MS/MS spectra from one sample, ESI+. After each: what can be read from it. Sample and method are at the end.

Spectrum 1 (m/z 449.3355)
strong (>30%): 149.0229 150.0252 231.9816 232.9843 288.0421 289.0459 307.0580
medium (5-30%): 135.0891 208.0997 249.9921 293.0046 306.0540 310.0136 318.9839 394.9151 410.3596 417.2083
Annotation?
Ion formula probably C26H45N2O4+. This scan alone may not settle the call. Eluted at 1926 s.

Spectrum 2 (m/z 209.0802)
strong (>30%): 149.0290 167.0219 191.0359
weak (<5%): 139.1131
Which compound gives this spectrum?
Ion formula probably C11H13O4+. This scan alone may not settle the call. Much of the strong signal is not assigned to this ion. Eluted at 1926 s.

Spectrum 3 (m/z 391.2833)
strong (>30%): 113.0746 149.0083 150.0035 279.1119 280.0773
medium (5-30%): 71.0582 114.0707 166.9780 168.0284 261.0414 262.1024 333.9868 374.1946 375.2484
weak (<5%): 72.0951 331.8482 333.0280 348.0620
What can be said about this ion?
Ion formula probably C24H39O4+. This scan alone may not settle the call. Much of the strong signal is not assigned to this ion. Eluted at 1930 s.

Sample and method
MS platform: LTQ Velos ETD
Method: LC-MS/MS lipidomics positive mode
Run type: blank
Title: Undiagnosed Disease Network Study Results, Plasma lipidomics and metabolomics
